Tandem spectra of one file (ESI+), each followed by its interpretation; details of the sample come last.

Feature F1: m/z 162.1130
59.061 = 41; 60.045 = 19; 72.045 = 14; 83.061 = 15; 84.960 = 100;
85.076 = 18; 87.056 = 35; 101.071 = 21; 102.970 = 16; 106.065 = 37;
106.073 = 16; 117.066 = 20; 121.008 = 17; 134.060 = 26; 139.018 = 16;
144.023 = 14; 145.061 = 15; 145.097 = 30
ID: The ion is C7H16NO3+. tR 2.0 min.

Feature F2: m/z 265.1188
57.071 = 100 <C4H9+>; 69.071 = 29 <C5H9+>; 81.070 = 30 <C6H9+>; 84.960 = 19; 95.086 = 29 <C7H11+>;
98.976 = 84; 110.976 = 32; 116.986 = 43; 121.101 = 29 <C9H13+>; 128.986 = 36;
144.981 = 23; 158.996 = 31; 162.991 = 20; 170.997 = 36; 189.007 = 21;
209.117 = 41 <C12H17O3+>; 235.132 = 19; 250.157 = 21
ID: The ion is C13H17N2O4+. A better scan would help confirm this. tR 0.3 min.

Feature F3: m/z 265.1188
57.071 = 77 <C4H9+>; 81.070 = 51 <C6H9+>; 91.055 = 62 <C7H7+>; 93.070 = 60 <C7H9+>; 95.086 = 68 <C7H11+>;
105.070 = 89 <C8H9+>; 107.086 = 48 <C8H11+>; 119.086 = 100 <C9H11+>; 121.065 = 46 <C8H9O+>; 131.086 = 62 <C10H11+>;
135.081 = 94 <C9H11O+>; 145.101 = 48 <C11H13+>; 147.080 = 49 <C10H11O+>; 175.075 = 80 <C11H11O2+>; 187.112 = 48;
201.127 = 50; 203.107 = 62; 247.132 = 79
ID: Tentative composition C13H17N2O4+. A better scan would help confirm this. tR 2.3 min.
Possible structures for C13H16N2O4 [M+H]+ (probability): Phenylacetylglutamine, NC(=O)CCC(NC(=O)Cc1ccccc1)C(=O)O (0.15); none of these (0.85)

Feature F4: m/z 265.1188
91.055 = 25 <C7H7+>; 93.070 = 27 <C7H9+>; 95.050 = 50 <C6H7O+>; 105.070 = 67 <C8H9+>; 111.044 = 99 <C6H7O2+>;
119.086 = 50 <C9H11+>; 131.086 = 40 <C10H11+>; 133.065 = 44 <C9H9O+>; 145.101 = 41 <C11H13+>; 147.080 = 68 <C10H11O+>;
158.072 = 25 <C11H10O+•>; 159.080 = 52 <C11H11O+>; 159.117 = 46 <C12H15+>; 175.075 = 75 <C11H11O2+>; 187.112 = 35;
189.091 = 25 <C12H13O2+>; 193.086 = 100 <C11H13O3+>; 247.132 = 27
ID: The ion is C13H17N2O4+. A better scan would help confirm this. tR 2.9 min.

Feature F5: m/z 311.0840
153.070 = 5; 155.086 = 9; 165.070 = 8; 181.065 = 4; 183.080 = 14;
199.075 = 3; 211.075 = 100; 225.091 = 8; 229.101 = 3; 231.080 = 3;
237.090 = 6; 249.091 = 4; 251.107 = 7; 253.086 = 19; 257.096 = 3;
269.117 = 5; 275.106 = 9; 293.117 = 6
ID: Likely calcium adduct ion: CaC16H17NO3+. tR 2.6 min.

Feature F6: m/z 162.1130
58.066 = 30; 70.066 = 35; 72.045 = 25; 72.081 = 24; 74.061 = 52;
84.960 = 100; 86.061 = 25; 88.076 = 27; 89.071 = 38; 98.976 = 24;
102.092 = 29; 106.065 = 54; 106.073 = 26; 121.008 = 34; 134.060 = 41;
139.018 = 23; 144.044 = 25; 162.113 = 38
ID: Tentative composition C7H16NO3+. tR 0.3 min.

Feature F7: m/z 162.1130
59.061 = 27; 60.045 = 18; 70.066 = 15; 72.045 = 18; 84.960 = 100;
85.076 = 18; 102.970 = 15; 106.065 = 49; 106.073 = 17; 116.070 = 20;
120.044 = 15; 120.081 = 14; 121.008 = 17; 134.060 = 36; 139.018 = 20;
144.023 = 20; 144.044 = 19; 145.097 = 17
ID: The ion is C7H16NO3+. tR 1.2 min.

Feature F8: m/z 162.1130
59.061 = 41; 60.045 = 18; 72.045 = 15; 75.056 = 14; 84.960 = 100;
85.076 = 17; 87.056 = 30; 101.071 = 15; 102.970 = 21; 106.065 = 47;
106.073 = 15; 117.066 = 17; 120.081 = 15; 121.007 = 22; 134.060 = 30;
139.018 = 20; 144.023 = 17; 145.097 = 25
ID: The ion is C7H16NO3+. tR 1.5 min.

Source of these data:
Instrument: Q Exactive Plus
Study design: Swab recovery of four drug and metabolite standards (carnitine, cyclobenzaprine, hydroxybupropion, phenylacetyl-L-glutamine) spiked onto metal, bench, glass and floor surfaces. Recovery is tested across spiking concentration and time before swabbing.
Run type: pooled QC
Data set: Swabbing Project Massive Documents data
